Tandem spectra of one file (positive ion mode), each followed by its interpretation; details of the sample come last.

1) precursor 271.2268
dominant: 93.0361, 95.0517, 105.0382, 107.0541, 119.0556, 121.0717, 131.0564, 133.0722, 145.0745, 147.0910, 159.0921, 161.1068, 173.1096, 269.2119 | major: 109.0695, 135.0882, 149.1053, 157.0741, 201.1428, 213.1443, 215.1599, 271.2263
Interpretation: Unassigned. Retention 7.6 min.

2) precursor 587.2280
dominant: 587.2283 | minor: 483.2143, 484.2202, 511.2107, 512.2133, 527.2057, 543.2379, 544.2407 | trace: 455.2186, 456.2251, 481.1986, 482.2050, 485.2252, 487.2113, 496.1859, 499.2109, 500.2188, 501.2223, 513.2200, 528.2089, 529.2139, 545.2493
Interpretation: Mass differences fit CO2 to 543.2379, C2H4O2 to 527.2057. Ranked ion formulas (unconfirmed): C26H39N2O11S+ (score 0.09, explains 83%). Retention 7.6 min.

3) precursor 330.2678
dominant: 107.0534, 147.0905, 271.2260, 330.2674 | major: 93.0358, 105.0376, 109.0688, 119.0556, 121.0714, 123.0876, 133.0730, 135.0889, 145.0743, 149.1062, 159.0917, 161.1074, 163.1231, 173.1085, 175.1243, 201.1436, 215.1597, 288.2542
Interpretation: Not annotated. Retention 7.7 min.

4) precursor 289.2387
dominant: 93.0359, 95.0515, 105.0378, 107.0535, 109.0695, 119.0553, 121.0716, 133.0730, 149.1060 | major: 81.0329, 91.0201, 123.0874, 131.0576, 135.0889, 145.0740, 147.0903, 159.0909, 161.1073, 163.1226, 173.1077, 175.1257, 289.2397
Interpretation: Small ions: 173.1077 C11H13N2+, 163.1226 C10H15N2+, 161.1073 C10H13N2+. Retention 7.7 min.

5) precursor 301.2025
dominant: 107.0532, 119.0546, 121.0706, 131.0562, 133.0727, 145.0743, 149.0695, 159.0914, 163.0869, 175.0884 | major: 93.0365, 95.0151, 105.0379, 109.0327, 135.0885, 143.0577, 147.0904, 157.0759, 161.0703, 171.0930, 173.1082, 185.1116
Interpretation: Small ions: 157.0759 C10H9N2+. Retention 7.7 min.

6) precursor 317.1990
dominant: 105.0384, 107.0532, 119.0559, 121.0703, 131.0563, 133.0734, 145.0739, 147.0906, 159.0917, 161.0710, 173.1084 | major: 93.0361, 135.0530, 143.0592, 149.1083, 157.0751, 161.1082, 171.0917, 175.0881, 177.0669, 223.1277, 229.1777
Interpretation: Small ions: 171.0917 C11H11N2+. Retention 7.7 min.

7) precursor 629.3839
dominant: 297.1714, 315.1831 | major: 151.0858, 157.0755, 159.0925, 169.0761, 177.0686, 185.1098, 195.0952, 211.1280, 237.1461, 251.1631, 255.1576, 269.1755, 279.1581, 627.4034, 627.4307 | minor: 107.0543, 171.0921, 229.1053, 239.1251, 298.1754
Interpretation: Small ions: 171.0921 C11H11N2+, 157.0755 C10H9N2+. Retention 7.8 min.

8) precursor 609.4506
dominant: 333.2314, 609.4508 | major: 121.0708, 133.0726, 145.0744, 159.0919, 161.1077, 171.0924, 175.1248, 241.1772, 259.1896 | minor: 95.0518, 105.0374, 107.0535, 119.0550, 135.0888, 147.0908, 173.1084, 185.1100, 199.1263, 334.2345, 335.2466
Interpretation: Small ions: 161.1077 C10H13N2+. Retention 8.0 min.

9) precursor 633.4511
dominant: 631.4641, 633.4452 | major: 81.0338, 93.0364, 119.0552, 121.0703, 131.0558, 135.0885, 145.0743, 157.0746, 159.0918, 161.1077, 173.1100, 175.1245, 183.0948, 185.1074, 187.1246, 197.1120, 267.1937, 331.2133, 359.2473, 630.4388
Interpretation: Small ions: 161.1077 C10H13N2+, 81.0338 C5H5O+. Retention 8.1 min.

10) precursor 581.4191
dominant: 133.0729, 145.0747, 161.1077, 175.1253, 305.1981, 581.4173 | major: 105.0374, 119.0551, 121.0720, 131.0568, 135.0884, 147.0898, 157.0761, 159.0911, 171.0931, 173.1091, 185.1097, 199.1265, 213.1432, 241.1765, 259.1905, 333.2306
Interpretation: Small ions: 161.1077 C10H13N2+, 157.0761 C10H9N2+. Retention 8.2 min.

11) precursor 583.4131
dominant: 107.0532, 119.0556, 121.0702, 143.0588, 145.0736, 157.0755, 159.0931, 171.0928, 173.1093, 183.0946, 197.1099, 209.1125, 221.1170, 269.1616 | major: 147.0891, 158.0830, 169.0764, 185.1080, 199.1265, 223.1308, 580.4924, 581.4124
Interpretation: Small ions: 169.0764 C11H9N2+, 157.0755 C10H9N2+. Retention 8.3 min.

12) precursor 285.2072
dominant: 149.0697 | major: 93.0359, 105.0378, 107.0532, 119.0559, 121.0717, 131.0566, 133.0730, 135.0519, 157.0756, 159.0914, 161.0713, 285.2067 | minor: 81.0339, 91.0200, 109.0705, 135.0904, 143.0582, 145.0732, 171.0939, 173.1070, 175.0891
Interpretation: Small ions: 173.1070 C11H13N2+, 157.0756 C10H9N2+, 81.0339 C5H5O+. Retention 8.3 min.

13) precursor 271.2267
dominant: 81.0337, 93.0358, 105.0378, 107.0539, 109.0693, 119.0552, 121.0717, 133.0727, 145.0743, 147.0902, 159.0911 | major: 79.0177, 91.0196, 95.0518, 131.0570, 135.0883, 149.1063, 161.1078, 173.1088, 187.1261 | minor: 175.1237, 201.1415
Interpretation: Not annotated. Retention 8.3 min.

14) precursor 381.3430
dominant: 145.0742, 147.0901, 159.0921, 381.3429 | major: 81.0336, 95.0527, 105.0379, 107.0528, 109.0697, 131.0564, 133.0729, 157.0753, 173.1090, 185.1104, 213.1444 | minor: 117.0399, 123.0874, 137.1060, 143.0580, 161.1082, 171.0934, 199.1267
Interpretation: Small ions: 81.0336 C5H5O+. Retention 8.4 min.

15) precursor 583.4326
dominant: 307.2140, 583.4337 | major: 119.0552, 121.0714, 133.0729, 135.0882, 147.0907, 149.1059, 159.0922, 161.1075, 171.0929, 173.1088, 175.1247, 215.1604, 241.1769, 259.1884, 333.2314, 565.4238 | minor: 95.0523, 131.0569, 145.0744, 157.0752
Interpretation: Small ions: 161.1075 C10H13N2+. Retention 8.5 min.

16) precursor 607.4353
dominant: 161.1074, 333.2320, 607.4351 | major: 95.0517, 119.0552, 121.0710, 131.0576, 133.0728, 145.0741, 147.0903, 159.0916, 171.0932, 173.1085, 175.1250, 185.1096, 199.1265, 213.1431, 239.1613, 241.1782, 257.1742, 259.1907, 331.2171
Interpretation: Small ions: 161.1074 C10H13N2+. Retention 8.5 min.

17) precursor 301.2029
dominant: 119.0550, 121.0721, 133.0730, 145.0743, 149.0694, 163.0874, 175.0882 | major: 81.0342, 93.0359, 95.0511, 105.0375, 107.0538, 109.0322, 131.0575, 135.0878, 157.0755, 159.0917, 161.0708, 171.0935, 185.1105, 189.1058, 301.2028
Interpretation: Small ions: 157.0755 C10H9N2+. Retention 8.6 min.

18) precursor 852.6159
dominant: 667.6035 [C45H79O3+ (loss of C3H8NO6P)], 668.6085 [C41H83NO3P+ (loss of C7H4O6)] | major: 184.0503 | minor: 428.3061, 665.5821 [C38H82O6P+ (loss of C10H5NO3)], 669.6124, 849.5675 | trace: 71.0474, 85.0661, 95.0510, 99.0835, 127.1194, 133.0739, 154.9838, 159.0903, 183.1884, 253.2720, 429.3114, 437.3330, 849.7139, 850.5852, 850.6498
Interpretation: Tentative composition C48H87NO9P+. (p = 0.52). Retention 8.6 min.

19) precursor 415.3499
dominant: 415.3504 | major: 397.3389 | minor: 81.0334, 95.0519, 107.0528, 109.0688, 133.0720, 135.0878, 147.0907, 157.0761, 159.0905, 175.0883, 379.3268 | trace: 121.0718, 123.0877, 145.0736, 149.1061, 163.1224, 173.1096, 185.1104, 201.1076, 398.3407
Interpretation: Mass differences fit H2O to 397.3389, 2 H2O to 379.3268. Small ions: 163.1224 C10H15N2+, 157.0761 C10H9N2+, 81.0334 C5H5O+. Retention 8.6 min.

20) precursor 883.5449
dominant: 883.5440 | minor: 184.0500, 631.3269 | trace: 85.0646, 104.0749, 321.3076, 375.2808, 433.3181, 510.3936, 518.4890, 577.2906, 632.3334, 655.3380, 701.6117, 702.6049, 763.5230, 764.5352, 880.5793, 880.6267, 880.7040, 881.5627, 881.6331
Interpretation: Small ions: 85.0646 C5H9O+. Retention 8.6 min.

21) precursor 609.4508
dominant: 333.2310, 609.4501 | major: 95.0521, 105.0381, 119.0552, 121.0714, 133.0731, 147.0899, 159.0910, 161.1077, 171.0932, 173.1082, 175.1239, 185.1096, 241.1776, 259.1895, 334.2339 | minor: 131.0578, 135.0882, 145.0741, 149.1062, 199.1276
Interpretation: Small ions: 161.1077 C10H13N2+. Retention 8.7 min.

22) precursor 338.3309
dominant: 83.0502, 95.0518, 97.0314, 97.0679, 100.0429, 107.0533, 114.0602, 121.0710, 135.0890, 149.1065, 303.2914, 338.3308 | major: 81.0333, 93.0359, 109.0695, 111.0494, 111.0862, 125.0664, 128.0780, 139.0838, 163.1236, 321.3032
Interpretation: Mass differences fit NH3 to 321.3032. Small ions: 81.0333 C5H5O+. Retention 8.7 min.

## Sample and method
Organism or sample type: Sarcophyton trocheliophorum
Acquired on: maXis
Preparation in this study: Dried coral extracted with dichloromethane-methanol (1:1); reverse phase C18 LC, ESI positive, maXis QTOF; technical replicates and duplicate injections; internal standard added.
Latitude and longitude as deposited: 7.18 N, 134.36 E
Extract: dichloromethane-methanol (1:1)
Method: C18 reverse phase, ESI positive, maXis
Setting: Wonder Channel
Material: soft coral crude extract
Study: Sarcophyton coral samples from Palau
Tags: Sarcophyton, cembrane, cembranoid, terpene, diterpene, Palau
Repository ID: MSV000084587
